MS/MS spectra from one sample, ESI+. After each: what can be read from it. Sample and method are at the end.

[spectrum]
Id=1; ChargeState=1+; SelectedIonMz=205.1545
(60.0812 400) C3H10N+
(76.0759 188) C3H10NO+
(85.0285 999) C4H5O2+
(100.0757 264) C5H10NO+
(128.0703 366) C6H10NO2+
(130.1227 325) C7H16NO+
(145.0491 176)
(146.0812 287) C6H12NO3+
(146.9817 172)
(148.0345 232)
(163.0028 262)
(164.9200 305)
(164.9323 377)
(205.1547 577) precursor
Tentative composition C9H21N2O3+. It comes off at 15 s.
Structure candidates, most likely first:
- 3-Hydroxy-N6,N6,N6-trimethyl-lysine, C[N+](C)(C)CCCC(O)C(N)C(=O)O as [M]+: 9%
- 3-Hydroxy-N6,N6,N6-trimethyl-lysine, C[N+](C)(C)CCCC(O)C(N)C(=O)[O-] as [M+H]+: 4%
- none of these: 87%

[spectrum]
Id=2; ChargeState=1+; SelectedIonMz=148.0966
(58.0655 118) C3H8N+
(59.0733 43)
(80.9479 999)
(84.0444 252) C4H6NO+
(84.0808 869) C5H10N+
(85.0840 70)
(90.9764 33)
(102.0549 35)
(104.0704 43) C4H10NO2+
(118.0862 83) C5H12NO2+
(130.0497 167)
(130.0862 327) C6H12NO2+
(131.0897 37)
(148.0967 939) precursor
The ion is C6H14NO3+. Class: Carboxylic acids and derivatives. It comes off at 15 s.

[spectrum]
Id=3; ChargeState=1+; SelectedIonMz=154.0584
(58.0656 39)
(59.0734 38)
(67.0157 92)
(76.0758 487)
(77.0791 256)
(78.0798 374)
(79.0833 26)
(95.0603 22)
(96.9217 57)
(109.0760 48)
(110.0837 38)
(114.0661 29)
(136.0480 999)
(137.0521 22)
Tentative composition C4H9N3NaO2+. It comes off at 17 s.

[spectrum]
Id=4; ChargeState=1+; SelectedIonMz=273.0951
(70.0654 50) C4H8N+
(94.0650 46) C6H8N+
(98.0575 41) C3H9NNaO+
(114.0660 78) C4H8N3O+
(116.0470 324) C6H7NNa+
(123.0552 35)
(132.0767 114) C4H10N3O2+
(136.0480 212) C4H7N3NaO+
(137.0708 150) C7H9N2O+
(141.0657 161) C6H9N2O2+
(142.9481 37)
(154.0586 120) C4H9N3NaO2+
(160.0369 373) C7H7NNaO2+
(160.0968 999)
Tentative composition C11H14N4NaO3+. It comes off at 19 s.

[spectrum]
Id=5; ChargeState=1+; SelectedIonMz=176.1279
(60.0560 190)
(60.0811 131) C3H10N+
(70.0653 286) C4H8N+
(71.0493 226) C4H7O+
(76.0758 156) C3H10NO+
(84.0808 497) C5H10N+
(88.0392 146) C3H6NO2+
(116.0704 239) C5H10NO2+
(117.0545 145) C5H9O3+
(130.0865 378) C6H12NO2+
(130.0976 513)
(130.1225 226) C7H16NO+
(158.0811 128)
(176.1278 999) precursor
Likely formula C8H17NO3 ([M+H]+, ion C8H18NO3+). It comes off at 21 s.

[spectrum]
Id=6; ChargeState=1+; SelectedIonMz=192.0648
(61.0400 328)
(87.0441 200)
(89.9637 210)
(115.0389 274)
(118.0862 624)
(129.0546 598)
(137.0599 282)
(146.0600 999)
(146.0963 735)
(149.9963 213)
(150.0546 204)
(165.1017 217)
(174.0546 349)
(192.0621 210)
Tentative composition C10H10NO3+. May be an in-source fragment. It comes off at 34 s.

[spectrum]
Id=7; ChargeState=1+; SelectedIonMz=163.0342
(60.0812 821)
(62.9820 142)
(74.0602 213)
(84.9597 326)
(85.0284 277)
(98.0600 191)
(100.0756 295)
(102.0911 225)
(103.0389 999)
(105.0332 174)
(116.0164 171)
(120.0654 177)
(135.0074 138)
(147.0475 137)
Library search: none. No confident formula. Low-mass fragments fit 85.0284 C4H5O2+. Often a marker: 85.0284 (the acylcarnitine marker); isomers are possible. It comes off at 34 s.

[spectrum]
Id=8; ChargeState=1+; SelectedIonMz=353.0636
(113.0594 261) C6H9O2+
(114.0662 231)
(136.0616 158)
(141.0546 189) C7H9O3+
(159.0652 300) C7H11O4+
(177.0503 203)
(178.0500 456)
(208.0279 234) C12H9KO+•
(226.0388 655) C12H11KO2+•
(252.0178 570) C13H9KO3+•
(267.0652 222)
(270.0283 999) C13H11KO4+•
(294.0392 461)
(312.0502 293)
Tentative composition C14H18KO8+. Another ion of the same compound would help confirm this. It comes off at 36 s.

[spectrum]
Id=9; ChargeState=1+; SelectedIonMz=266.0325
(84.9597 160)
(85.0649 102) C5H9O+
(95.0603 144)
(122.0270 104) C3H8NO2S+
(122.0713 113)
(130.0499 281) C5H8NO3+
(144.9921 314)
(152.0559 94) C4H10NO5+
(159.0834 100)
(163.0025 999)
(178.1336 210)
(181.0133 102) C8H5O5+
(205.0246 99)
(207.1135 95)
Tentative composition C8H12NO7S+. It comes off at 39 s.

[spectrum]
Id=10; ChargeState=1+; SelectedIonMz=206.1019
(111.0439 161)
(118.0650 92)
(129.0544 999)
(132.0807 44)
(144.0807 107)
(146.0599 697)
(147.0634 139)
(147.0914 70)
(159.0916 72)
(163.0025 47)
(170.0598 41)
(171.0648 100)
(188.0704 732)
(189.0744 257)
The ion is C8H16NO5+. This scan alone may not settle the call. Much of the strong signal is not assigned to this ion. It comes off at 47 s.

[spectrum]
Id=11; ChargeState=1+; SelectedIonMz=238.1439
(57.0339 89) C3H5O+
(60.0812 362) C3H10N+
(67.0545 187) C5H7+
(85.0648 97) C5H9O+
(103.0389 330) C4H7O3+
(113.0595 145) C6H9O2+
(128.1069 347) C7H14NO+
(133.0646 334) C9H9O+
(137.0596 747) C8H9O2+
(161.0599 114) C10H9O2+
(177.9668 105)
(179.0701 999) C10H11O3+
(192.1039 117)
(238.1431 291) precursor
Tentative composition C13H20NO3+. It comes off at 56 s.

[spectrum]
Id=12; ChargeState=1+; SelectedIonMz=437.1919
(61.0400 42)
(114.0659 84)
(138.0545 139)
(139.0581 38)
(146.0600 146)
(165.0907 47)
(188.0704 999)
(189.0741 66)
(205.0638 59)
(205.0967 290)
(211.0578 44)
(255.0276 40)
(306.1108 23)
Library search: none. Tentative formulas, best first: C22H25N6O4+ (score 0.14, explains 95%). Low-mass fragments fit 114.0659 C4H8N3O+. It comes off at 59 s.

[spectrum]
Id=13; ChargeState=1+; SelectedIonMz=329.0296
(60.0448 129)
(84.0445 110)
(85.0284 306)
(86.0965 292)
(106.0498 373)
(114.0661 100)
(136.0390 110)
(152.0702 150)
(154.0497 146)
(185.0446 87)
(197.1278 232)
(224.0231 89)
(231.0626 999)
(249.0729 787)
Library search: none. No confident formula. Losses from the precursor: SO3 to 249.0729. Low-mass fragments fit 154.0497 C7H8NO3+, 114.0661 C4H8N3O+, 106.0498 C3H8NO3+, 86.0965 C5H12N+, 85.0284 C4H5O2+, 84.0445 C4H6NO+, 60.0448 C2H6NO+. Often a marker: 86.0965 (leucine or isoleucine immonium); isomers are possible. It comes off at 61 s.

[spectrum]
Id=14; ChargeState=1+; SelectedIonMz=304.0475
(60.0812 126) C3H10N+
(85.0284 535) C4H5O2+
(115.0753 111) C6H11O2+
(184.0062 135) C7H6NO3S+
(198.0215 111) C8H8NO3S+
(199.0962 135)
(202.0166 203) C7H8NO4S+
(229.0733 285)
(240.0324 257) C10H10NO4S+
(244.0271 999) C9H10NO5S+
(245.1017 208)
(268.0271 402) C11H10NO5S+
(286.0373 540) C11H12NO6S+
(304.0482 170) precursor
Likely formula C11H13NO7S ([M+H]+, ion C11H14NO7S+). It comes off at 78 s.

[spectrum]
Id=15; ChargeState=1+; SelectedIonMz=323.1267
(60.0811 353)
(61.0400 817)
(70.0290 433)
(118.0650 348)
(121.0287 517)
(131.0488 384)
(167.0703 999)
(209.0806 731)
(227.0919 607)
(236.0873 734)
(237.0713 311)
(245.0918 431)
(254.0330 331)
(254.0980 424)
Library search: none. No confident formula. Low-mass fragments fit 118.0650 C8H8N+, 70.0290 C3H4NO+, 60.0811 C3H10N+. It comes off at 86 s.

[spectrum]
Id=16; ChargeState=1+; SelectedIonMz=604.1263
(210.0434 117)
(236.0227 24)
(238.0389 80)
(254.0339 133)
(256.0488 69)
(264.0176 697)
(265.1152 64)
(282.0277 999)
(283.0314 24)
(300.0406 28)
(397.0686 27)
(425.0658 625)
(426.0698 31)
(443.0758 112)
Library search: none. Tentative formulas, best first: C20H31NO18P+ (score 0.09, explains 96%). It comes off at 87 s.

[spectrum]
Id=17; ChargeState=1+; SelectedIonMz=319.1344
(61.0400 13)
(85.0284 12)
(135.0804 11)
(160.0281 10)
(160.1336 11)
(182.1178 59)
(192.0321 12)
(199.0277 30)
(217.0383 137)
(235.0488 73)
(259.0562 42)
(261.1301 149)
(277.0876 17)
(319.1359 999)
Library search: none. No confident formula. Losses from the precursor: C3H6 to 277.0876. Low-mass fragments fit 160.1336 C8H18NO2+, 135.0804 C9H11O+, 85.0284 C4H5O2+. It comes off at 94 s.

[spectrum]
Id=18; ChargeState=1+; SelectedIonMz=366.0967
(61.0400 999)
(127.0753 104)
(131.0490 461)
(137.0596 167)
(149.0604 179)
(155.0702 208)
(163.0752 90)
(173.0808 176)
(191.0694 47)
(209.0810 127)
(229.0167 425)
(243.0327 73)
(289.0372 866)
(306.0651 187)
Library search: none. No confident formula. Low-mass fragments fit 155.0702 C8H11O3+, 127.0753 C7H11O2+. It comes off at 105 s.

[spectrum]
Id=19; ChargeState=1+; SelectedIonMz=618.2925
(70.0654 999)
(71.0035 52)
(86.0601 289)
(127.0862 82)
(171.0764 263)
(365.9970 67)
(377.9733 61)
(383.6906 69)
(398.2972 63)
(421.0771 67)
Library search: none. No confident formula. Low-mass fragments fit 171.0764 C7H11N2O3+, 86.0601 C4H8NO+, 70.0654 C4H8N+. Often a marker: 70.0654 (proline immonium); isomers are possible. It comes off at 107 s.

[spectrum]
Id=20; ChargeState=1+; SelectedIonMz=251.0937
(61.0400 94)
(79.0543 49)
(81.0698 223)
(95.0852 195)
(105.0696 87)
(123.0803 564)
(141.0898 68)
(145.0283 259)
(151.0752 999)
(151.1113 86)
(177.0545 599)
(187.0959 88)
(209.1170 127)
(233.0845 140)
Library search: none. No confident formula. Losses from the precursor: H2O to 233.0845. Low-mass fragments fit 123.0803 C8H11O+, 105.0696 C8H9+, 95.0852 C7H11+, 81.0698 C6H9+. It comes off at 108 s.

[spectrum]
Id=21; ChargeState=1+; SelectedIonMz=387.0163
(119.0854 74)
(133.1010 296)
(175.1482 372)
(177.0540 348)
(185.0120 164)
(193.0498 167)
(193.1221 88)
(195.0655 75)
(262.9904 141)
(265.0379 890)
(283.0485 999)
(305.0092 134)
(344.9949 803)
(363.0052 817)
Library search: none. No confident formula. Low-mass fragments fit 133.1010 C10H13+, 119.0854 C9H11+. It comes off at 109 s.

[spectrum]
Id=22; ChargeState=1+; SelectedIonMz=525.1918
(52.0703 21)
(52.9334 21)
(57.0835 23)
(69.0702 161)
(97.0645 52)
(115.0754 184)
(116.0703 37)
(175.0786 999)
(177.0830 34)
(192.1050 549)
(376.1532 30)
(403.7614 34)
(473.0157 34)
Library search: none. No confident formula. Low-mass fragments fit 115.0754 C6H11O2+, 97.0645 C6H9O+, 69.0702 C5H9+. It comes off at 111 s.

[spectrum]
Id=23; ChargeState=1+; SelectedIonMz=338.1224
(81.0336 44) C5H5O+
(85.0284 42) C4H5O2+
(109.0286 34)
(114.0661 38)
(130.0651 999) C9H8N+
(131.0685 52)
(162.0548 204) C9H8NO2+
(176.0704 200) C10H10NO2+
(254.0332 31)
[M+H]+ of C16H19NO7; a weak lead is 1-DL-(Indole-3-acetyl)-myo-inositol, O=C(Cc1c[nH]c2ccccc12)OC1C(O)C(O)C(O)C(O)C1O or something close to it. Class: Indoles and derivatives. It comes off at 114 s.
Structure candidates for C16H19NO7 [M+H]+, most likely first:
- 1-DL-(Indole-3-acetyl)-myo-inositol, O=C(Cc1c[nH]c2ccccc12)OC1C(O)C(O)C(O)C(O)C1O: 26%
- Iaa-glucose, O=C(Cc1c[nH]c2ccccc12)OC1OC(CO)C(O)C(O)C1O: 15%
- none of these: 59%

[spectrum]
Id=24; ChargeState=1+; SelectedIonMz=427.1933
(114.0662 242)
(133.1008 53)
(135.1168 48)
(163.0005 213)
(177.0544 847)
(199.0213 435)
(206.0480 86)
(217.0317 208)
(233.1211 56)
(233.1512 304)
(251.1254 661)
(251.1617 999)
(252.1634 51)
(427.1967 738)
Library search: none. Tentative formulas, best first: C17H27N6O7+ (score 0.12, explains 89%). Losses from the precursor: C6H8O6 to 251.1617. Low-mass fragments fit 133.1008 C10H13+, 114.0662 C4H8N3O+. It comes off at 119 s.

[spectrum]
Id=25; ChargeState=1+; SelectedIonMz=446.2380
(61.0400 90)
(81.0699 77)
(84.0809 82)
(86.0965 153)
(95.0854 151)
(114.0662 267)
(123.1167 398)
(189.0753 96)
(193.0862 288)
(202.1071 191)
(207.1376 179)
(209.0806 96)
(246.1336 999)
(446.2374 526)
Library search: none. No confident formula. Low-mass fragments fit 123.1167 C9H15+, 114.0662 C4H8N3O+, 95.0854 C7H11+, 86.0965 C5H12N+, 84.0809 C5H10N+, 81.0699 C6H9+. Often a marker: 86.0965 (leucine or isoleucine immonium); isomers are possible. It comes off at 137 s.

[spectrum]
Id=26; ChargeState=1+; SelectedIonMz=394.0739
(61.0401 92)
(109.1012 109) C8H13+
(114.0662 54)
(119.0851 63) C9H11+
(130.0650 422) C9H8N+
(137.0962 79) C9H13O+
(141.0181 78) C6H5O4+
(141.0907 57) C8H13O2+
(165.0911 78) C10H13O2+
(183.1018 51) C10H15O3+
(199.0213 96) C6H8NaO6+
(218.0424 999) C9H9NNaO4+
(219.0631 183) C10H12NaO4+
(394.0738 354) precursor
Tentative composition C15H17NNaO10+. It comes off at 140 s.

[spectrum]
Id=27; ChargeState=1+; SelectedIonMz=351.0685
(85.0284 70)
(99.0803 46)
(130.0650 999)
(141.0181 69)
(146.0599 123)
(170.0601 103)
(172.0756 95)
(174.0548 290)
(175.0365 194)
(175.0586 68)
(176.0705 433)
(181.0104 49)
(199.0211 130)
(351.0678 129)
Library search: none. No confident formula. Losses from the precursor: C6H8O6 to 175.0365. Low-mass fragments fit 130.0650 C9H8N+, 85.0284 C4H5O2+. Often a marker: 130.0650 (indole methylene); isomers are possible. It comes off at 149 s.

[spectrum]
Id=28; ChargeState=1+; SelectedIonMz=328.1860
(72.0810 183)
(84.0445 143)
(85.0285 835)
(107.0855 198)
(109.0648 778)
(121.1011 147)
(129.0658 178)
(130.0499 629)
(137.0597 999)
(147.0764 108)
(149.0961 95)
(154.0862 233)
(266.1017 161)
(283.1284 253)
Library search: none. Tentative formulas, best first: C15H26N3O5+ (score 0.63, explains 96%). The first would be C15H25N3O5 as [M+H]+. Under C15H26N3O5+: fragments: 283.1284 C13H19N2O5+, 154.0862 C8H12NO2+, 149.0961 C10H13O+, 147.0764 C5H11N2O3+, 137.0597 C8H9O2+, 130.0499 C5H8NO3+, 129.0658 C5H9N2O2+, 121.1011 C9H13+, 109.0648 C7H9O+, 107.0855 C8H11+, 85.0285 C4H5O2+, 84.0445 C4H6NO+, 72.0810 C4H10N+. Losses from the precursor: C2H7N to 283.1284. It comes off at 156 s.

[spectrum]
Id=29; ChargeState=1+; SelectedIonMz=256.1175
(81.0700 129) C6H9+
(83.0856 130) C6H11+
(84.0444 238) C4H6NO+
(102.0914 189) C5H12NO+
(111.0803 118) C7H11O+
(128.1068 122) C7H14NO+
(129.0656 207)
(130.0498 999) C5H8NO3+
(135.0802 190) C9H11O+
(147.0762 212)
(163.0753 353) C10H11O2+
(177.0294 194)
(191.0701 238) C11H11O3+
(238.1435 302)
Tentative composition C12H18NO5+. It comes off at 163 s.

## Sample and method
Organism or sample type: Homo sapiens
Instrument: Q Exactive
Run details: method: C18 RP-UHPLC, positive mode, Q Exactive; clinical group: no diabetes, overweight; material: urine
Study: IIN - Seed Urine Data
